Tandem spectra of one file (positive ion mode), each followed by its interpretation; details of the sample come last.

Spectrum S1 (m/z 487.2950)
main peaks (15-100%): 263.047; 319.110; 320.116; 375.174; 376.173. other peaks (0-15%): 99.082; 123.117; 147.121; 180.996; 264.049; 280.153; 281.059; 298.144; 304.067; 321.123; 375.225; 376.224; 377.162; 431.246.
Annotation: C29H44O4P+; most likely C29H43O4P as [M+H]+. No structure assigned. Likely class: Organic phosphoric acids and derivatives. (p = 0.88). Retention 8.2 min.
Chance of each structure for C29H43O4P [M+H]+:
- CC(C)(C)c1cc2c(c(C(C)(C)C)c1)OP(=O)(O)Oc1c(cc(C(C)(C)C)cc1C(C)(C)C)C2, p=0.53
- CC(C)(C)c1ccc2c(C(C)(C)C)c1Cc1c(C(C)(C)C)ccc(c1C(C)(C)C)OP(=O)(O)O2, p=0.04
- COP1(=O)Oc2c(cc(C(C)(C)C)cc2C(C)(C)C)-c2cc(C(C)(C)C)cc(C(C)(C)C)c2O1, p=0.04
- CC(C)(C)c1cc2c(c(C(C)(C)C)c1)Cc1c(cc(C(C)(C)C)cc1C(C)(C)C)OP(=O)(O)O2, p=0.04
- other, p=0.35
Assigned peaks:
- 375.174 = C21H28O4P+
- 319.110 = C17H20O4P+
- 263.047 = C13H12O4P+
- 123.117 = C9H15+
- 99.082 = C6H11O+

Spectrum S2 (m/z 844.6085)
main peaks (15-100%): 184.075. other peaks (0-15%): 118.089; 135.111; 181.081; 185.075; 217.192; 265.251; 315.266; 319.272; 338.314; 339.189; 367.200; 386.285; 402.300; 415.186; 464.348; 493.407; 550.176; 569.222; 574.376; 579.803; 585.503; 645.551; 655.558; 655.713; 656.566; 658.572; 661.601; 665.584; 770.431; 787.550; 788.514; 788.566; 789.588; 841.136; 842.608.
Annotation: Best ion formula, uncertain: C48H88NNaO7P+. This ion alone may not settle the call. (p = 0.84). Retention 8.0 min.
Assigned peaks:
- 788.566 = C44H80NNaO7P+ (loss of C4H8)
- 315.266 = C20H36NaO+
- 265.251 = C16H34NaO+

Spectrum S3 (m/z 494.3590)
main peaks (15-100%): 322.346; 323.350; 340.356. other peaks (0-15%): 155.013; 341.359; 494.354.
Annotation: Ion formula C25H53NO6P+; adduct and structure open. A better scan would help confirm this. Retention 8.4 min.

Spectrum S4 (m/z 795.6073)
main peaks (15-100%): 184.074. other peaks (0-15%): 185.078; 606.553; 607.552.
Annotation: A weak lead: PC O-38:5, C46H84NO7P, [M+H]+. What was isolated is the M+1 isotope of that ion. (p = 0.53). Retention 7.7 min.

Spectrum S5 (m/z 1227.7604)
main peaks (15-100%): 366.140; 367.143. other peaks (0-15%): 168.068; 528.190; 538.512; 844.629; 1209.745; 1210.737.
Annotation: Best ion formula, uncertain: C60H111N2O23+. (p = 0.58). Retention 7.7 min.
Chance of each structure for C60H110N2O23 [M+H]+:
- GA1 d18:1/16:0, CCCCCCCCCCCCCC=CC(O)C(COC1OC(CO)C(OC2OC(CO)C(OC3OC(CO)C(O)C(OC4OC(CO)C(O)C(O)C4O)C3NC(C)=O)C(O)C2O)C(O)C1O)NC(=O)CCCCCCCCCCCCCCC, p=0.12
- Gb4Cer d18:1/16:0, CCCCCCCCCCCCCC=CC(O)C(COC1OC(CO)C(OC2OC(CO)C(OC3OC(CO)C(O)C(OC4OC(CO)C(O)C(O)C4NC(C)=O)C3O)C(O)C2O)C(O)C1O)NC(=O)CCCCCCCCCCCCCCC, p=0.08
- GA1 d20:0/14:1, CCCCC=CCCCCCCCC(=O)NC(COC1OC(CO)C(OC2OC(CO)C(OC3OC(CO)C(O)C(OC4OC(CO)C(O)C(O)C4O)C3NC(C)=O)C(O)C2O)C(O)C1O)C(O)CCCCCCCCCCCCCCCCC, p=0.06
- GA1 d18:0/32:6, CCCCCCCCCC=CCCCCC(=O)NC(COC1OC(CO)C(OC2OC(CO)C(OC3OC(CO)C(O)C(OC4OC(CO)C(O)C(O)C4O)C3NC(C)=O)C(O)C2O)C(O)C1O)C(O)CCCCCCCCCCCCCCC, p=0.06
- GA1 d18:0/28:5, CCCCCCC=CCCCCCCCC(=O)NC(COC1OC(CO)C(OC2OC(CO)C(OC3OC(CO)C(O)C(OC4OC(CO)C(O)C(O)C4O)C3NC(C)=O)C(O)C2O)C(O)C1O)C(O)CCCCCCCCCCCCCCC, p=0.05
- other, p=0.63
Assigned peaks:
- 1210.737 = C60H108NO23+ (loss of NH3)
- 1209.745 = C60H109N2O22+ (loss of H2O)
- 366.140 = C14H24NO10+
- 168.068 = C8H10NO3+

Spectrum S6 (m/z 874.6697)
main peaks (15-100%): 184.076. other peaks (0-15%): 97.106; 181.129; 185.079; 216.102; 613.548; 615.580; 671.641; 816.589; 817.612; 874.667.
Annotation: A weak lead: PC O-44:7, C52H92NO7P, [M+H]+. A better scan would help confirm this. (p = 0.69). Retention 8.6 min.
Assigned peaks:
- 874.667 = precursor
- 817.612 = C49H86O7P+ (loss of C3H7N)
- 816.589 = C48H83NO7P+ (loss of C4H10)
- 671.641 = C45H83O3+
- 615.580 = C41H75O3+

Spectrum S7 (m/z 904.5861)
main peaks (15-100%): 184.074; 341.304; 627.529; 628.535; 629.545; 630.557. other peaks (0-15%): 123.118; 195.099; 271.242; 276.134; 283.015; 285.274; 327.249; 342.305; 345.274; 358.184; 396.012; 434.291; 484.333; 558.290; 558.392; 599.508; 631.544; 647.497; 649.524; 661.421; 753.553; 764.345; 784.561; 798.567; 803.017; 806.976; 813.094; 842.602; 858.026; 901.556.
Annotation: Best ion formula, uncertain: C47H87NO13P+. (p = 0.58). Retention 7.7 min.
Assigned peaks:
- 798.567 = C44H81NO9P+
- 647.497 = C39H67O7+
- 630.557 = C37H77NO4P+
- 628.535 = C40H70NO4+
- 599.508 = C39H67O4+
- 434.291 = C25H40NO5+
- 358.184 = C24H24NO2+
- 341.304 = C21H41O3+
- 283.015 = C15H8O4P+
- 271.242 = C20H31+
- 123.118 = C9H15+

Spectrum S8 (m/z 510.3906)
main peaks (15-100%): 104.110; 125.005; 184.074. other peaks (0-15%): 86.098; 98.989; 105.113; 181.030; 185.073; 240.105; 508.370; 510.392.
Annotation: Probably LPC O-18:0, C26H56NO6P, as [M+H]+. (p = 0.74). Retention 7.6 min.
Assigned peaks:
- 510.392 = precursor
- 86.098 = C5H12N+

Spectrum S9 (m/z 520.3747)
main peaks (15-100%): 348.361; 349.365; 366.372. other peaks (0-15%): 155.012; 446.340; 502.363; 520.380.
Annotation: Best ion formula, uncertain: C27H55NO6P+. A better scan would help confirm this. Retention 8.5 min.

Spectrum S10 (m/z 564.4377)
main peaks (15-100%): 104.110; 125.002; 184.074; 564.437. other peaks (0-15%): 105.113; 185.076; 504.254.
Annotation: A weak lead: LPC O-22:1, C30H62NO6P, [M+H]+. A better scan would help confirm this. (p = 0.54). Retention 8.4 min.
Assigned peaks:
- 564.437 = precursor
- 125.002 = C2H6O4P+

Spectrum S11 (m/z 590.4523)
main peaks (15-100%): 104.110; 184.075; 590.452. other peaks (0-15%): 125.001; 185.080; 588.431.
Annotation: A weak lead: LPC O-24:2, C32H64NO6P, [M+H]+. A better scan would help confirm this. (p = 0.54). Retention 8.6 min.
Assigned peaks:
- 590.452 = precursor
- 125.001 = C2H6O4P+

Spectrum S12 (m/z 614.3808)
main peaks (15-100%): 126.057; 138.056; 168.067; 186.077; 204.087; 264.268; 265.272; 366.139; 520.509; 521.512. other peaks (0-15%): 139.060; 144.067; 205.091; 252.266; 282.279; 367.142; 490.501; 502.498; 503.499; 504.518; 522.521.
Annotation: Formula candidates: C39H52NO5+, score 0.11. Retention 8.0 min.

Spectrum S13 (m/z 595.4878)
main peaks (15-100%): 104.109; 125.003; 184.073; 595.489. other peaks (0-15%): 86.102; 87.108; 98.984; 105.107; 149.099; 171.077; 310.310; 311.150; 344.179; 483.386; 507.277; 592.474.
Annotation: Best ion formula, uncertain: C32H69NO6P+. What was isolated is the M+1 isotope of that ion. Retention 8.7 min.

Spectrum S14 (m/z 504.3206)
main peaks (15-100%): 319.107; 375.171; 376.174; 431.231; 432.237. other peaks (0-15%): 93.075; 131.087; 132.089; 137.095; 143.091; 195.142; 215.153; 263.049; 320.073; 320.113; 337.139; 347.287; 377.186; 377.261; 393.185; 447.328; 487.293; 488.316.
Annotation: Best ion formula, uncertain: C29H47NO4P+. This ion alone may not settle the call. Retention 8.2 min.

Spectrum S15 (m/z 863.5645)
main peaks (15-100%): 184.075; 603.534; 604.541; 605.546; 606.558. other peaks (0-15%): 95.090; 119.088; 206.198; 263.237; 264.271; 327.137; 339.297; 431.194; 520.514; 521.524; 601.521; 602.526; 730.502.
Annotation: Probably PI 36:2, C45H83O13P, as [M+H]+. (p = 0.75). Retention 8.1 min.
Assigned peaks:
- 601.521 = C39H69O4+
- 327.137 = C16H24O5P+
- 263.237 = C18H31O+

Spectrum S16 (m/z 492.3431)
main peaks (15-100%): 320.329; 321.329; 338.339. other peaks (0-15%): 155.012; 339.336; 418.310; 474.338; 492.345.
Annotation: Ion formula C25H51NO6P+; adduct and structure open. A better scan would help confirm this. Retention 7.7 min.

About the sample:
Organism or sample type: Homo sapiens
Mass spectrometer: maXis
Extract: ethyl acetate and methanol
Method: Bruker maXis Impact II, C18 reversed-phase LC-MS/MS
Clinical group: cystic fibrosis
Material: sputum
Title: Longitudinal CF Sputum Samples
Accession: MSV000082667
